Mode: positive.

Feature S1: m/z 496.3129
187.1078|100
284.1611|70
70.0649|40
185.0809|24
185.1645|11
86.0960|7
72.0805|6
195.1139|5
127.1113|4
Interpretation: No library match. No confident formula. Fragments with one fitting formula: 86.0960 C5H12N+, 72.0805 C4H10N+, 70.0649 C4H8N+. Retention time: 212 s.

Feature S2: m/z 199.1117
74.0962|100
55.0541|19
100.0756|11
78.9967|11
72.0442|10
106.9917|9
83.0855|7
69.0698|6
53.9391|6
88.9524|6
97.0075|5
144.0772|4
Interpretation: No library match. No confident formula. Fragments with one fitting formula: 74.0962 C4H12N+, 55.0541 C4H7+. Retention time: 200 s.

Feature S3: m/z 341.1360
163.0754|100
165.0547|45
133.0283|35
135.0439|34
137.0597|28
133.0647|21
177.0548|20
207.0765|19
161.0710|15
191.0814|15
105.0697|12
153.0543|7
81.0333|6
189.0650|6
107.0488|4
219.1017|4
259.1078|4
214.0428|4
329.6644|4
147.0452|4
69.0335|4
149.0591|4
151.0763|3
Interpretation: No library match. No confident formula. Neutral losses: C6H12O6 to 161.0710. Fragments with one fitting formula: 153.0543 C8H9O3+, 137.0597 C8H9O2+, 105.0697 C8H9+, 81.0333 C5H5O+. Retention time: 152 s.

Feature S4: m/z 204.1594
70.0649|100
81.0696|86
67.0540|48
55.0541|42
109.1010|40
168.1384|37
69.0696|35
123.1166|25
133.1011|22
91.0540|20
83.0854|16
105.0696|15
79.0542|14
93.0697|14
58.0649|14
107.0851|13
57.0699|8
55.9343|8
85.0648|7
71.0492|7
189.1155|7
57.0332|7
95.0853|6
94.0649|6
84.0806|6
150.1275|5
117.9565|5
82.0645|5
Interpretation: Tentatively the lipid SPB 10:1;O3 (C10H21NO3, [M+H]+). Retention time: 180 s.
Peak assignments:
55.0541 = C4H7+
57.0332 = C3H5O+
57.0699 = C4H9+
58.0649 = C3H8N+
67.0540 = C5H7+
69.0696 = C5H9+
70.0649 = C4H8N+
71.0492 = C4H7O+
79.0542 = C6H7+
81.0696 = C6H9+
82.0645 = C5H8N+
83.0854 = C6H11+
84.0806 = C5H10N+
85.0648 = C5H9O+
91.0540 = C7H7+
93.0697 = C7H9+
94.0649 = C6H8N+
95.0853 = C7H11+
105.0696 = C8H9+ (loss of C2H13NO3)
107.0851 = C8H11+ (loss of C2H11NO3)
109.1010 = C8H13+ (loss of C2H9NO3)
123.1166 = C9H15+ (loss of CH7NO3)
133.1011 = C10H13+ (loss of H9NO3)
150.1275 = C10H16N+ (loss of 3 H2O)
168.1384 = C10H18NO+ (loss of 2 H2O)

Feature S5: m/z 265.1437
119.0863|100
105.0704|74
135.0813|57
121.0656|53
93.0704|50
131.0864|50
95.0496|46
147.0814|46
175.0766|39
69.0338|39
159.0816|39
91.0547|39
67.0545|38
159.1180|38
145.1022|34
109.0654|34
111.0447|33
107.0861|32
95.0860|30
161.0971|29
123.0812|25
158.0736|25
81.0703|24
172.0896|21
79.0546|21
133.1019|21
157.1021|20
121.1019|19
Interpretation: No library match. No confident formula. Neutral losses: C5H8O4 to 133.1019, C6H10O4 to 119.0863. Fragments with one fitting formula: 95.0860 C7H11+, 95.0496 C6H7O+, 93.0704 C7H9+, 91.0547 C7H7+, 81.0703 C6H9+, 79.0546 C6H7+, 69.0338 C4H5O+, 67.0545 C5H7+. Retention time: 185 s.

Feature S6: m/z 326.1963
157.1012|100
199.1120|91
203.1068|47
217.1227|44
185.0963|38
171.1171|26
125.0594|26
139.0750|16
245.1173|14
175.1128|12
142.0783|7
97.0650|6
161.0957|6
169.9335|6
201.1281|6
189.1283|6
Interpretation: Ion C17H28NO5+, likely [M+NH4]+ of C17H24O5; structure open. Class: Prenol lipids. Retention time: 200 s.
Structure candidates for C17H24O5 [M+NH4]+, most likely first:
44% C=C1C(=O)OC2C1CCC(C)=C(CCC(=O)OCC)C2(C)O
7% C=C1C(=O)OC2C1CCC(C)=C(CCC(=O)O)C2(C)OCC
49% something else
Peak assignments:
97.0650 = C6H9O+
125.0594 = C7H9O2+
139.0750 = C8H11O2+
157.1012 = C12H13+
161.0957 = C11H13O+
171.1171 = C13H15+
199.1120 = C14H15O+
201.1281 = C14H17O+
217.1227 = C14H17O2+
245.1173 = C15H17O3+ (loss of C2H11NO2)

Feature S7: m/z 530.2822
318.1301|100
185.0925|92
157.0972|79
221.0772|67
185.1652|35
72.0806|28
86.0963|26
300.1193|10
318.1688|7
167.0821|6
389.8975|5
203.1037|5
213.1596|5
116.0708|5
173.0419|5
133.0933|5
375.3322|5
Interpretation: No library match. No confident formula. Fragments with one fitting formula: 157.0972 C7H13N2O2+, 86.0963 C5H12N+, 72.0806 C4H10N+. Retention time: 177 s.

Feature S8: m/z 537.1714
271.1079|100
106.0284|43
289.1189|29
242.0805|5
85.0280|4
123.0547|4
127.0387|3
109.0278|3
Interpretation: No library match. Tentative formulas, best first: C24H29N2O12+, score 0.72. If C24H29N2O12+: fragments: 289.1189 C15H17N2O4+, 271.1079 C15H15N2O3+, 242.0805 C14H12NO3+, 106.0284 C6H4NO+. Retention time: 195 s.

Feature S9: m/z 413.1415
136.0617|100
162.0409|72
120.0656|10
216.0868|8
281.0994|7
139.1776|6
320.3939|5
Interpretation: [M+H]+ of C15H20N6O8, probably N6-Threonylcarbamoyladenosine, CC(O)C(NC(=O)Nc1ncnc2c1ncn2C1OC(CO)C(O)C1O)C(=O)O. Class: Purine nucleosides. Retention time: 180 s.
Structure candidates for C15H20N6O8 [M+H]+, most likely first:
75% N6-Threonylcarbamoyladenosine, CC(O)C(NC(=O)Nc1ncnc2c1ncn2C1OC(CO)C(O)C1O)C(=O)O
25% something else
Peak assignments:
120.0656 = C4H10NO3+
136.0617 = C5H6N5+ protonated adenine
162.0409 = C6H4N5O+
281.0994 = C10H13N6O4+

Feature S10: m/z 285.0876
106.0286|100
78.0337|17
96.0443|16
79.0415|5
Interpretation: Ion C15H13N2O4+, likely [M+H]+ of C15H12N2O4; structure open. Retention time: 198 s.
Peak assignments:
78.0337 = C5H4N+
96.0443 = C5H6NO+
106.0286 = C6H4NO+

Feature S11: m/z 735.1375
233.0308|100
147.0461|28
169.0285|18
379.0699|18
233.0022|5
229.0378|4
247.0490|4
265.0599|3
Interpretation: The ion is C30H32NaO20+. This ion alone may not settle the call. Retention time: 188 s.

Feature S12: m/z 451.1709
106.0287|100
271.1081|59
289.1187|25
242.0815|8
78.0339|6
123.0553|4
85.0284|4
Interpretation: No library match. Tentative formulas, best first: C21H27N2O9+, score 0.75. If right, neutral C21H26N2O9, [M+H]+. If C21H27N2O9+: assigned ions: 289.1187 C15H17N2O4+, 271.1081 C15H15N2O3+, 242.0815 C14H12NO3+, 123.0553 C6H7N2O+, 106.0287 C6H4NO+, 85.0284 C4H5O2+, 78.0339 C5H4N+. Neutral losses: C6H12O6 to 271.1081. Retention time: 157 s.

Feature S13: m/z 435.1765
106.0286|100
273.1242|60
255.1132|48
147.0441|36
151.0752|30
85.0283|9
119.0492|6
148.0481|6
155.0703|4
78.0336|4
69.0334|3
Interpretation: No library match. No confident formula. Neutral losses: C6H10O5 to 273.1242, C6H12O6 to 255.1132. Fragments with one fitting formula: 85.0283 C4H5O2+. Retention time: 185 s.

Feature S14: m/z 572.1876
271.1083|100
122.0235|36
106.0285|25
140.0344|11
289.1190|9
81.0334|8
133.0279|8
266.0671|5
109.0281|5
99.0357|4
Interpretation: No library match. Tentative formulas, best first: C23H36NNaO12P+, score 0.11. Fragments with one fitting formula: 140.0344 C6H6NO3+, 81.0334 C5H5O+. Retention time: 203 s.

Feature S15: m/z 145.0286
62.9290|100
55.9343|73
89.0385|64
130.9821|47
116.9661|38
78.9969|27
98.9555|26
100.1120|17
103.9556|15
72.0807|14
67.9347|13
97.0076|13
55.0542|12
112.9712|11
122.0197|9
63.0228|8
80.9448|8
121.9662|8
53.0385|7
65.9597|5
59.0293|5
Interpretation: Ion formula probably C9H5O2+. Possibly formed in the source. Much of the strong signal is not assigned to this ion. Retention time: 160 s.

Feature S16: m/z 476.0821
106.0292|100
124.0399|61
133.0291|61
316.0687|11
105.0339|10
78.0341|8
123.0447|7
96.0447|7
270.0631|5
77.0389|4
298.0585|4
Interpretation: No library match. No confident formula. Fragments with one fitting formula: 96.0447 C5H6NO+, 78.0341 C5H4N+. Retention time: 210 s.

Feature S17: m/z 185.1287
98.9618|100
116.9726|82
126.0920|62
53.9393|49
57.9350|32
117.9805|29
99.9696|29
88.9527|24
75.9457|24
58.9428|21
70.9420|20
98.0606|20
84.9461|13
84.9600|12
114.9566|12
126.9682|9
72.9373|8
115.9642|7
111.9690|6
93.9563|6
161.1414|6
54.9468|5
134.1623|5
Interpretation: Ion formula probably C9H17N2O2+. This spectrum alone may not be enough to confirm it. Much of the strong signal is not assigned to this ion. Retention time: 150 s.

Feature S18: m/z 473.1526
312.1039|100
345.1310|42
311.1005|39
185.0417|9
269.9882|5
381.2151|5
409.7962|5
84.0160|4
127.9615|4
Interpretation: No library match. Tentative formulas, best first: C21H26N2NaO9+, score 0.25. Retention time: 156 s.

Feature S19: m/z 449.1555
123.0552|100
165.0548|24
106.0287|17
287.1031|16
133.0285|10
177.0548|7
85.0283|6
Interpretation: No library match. Tentative formulas, best first: C21H25N2O9+, score 0.88. If right, neutral C21H24N2O9, [M+H]+. If C21H25N2O9+: fragment formulas: 287.1031 C15H15N2O4+, 177.0548 C10H9O3+, 165.0548 C9H9O3+, 133.0285 C8H5O2+, 123.0552 C6H7N2O+, 106.0287 C6H4NO+, 85.0283 C4H5O2+. Neutral losses: C6H10O5 to 287.1031. Retention time: 197 s.

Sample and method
Species: Piper
MS platform: Orbitrap ID-X
Preparation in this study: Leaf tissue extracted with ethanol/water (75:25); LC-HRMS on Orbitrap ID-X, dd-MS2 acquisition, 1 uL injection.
Extract: ethanol/water 75:25
Material: leaf
Method: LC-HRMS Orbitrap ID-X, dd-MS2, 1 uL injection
Project: Piper Plants LC-HRMS Screening
Tags: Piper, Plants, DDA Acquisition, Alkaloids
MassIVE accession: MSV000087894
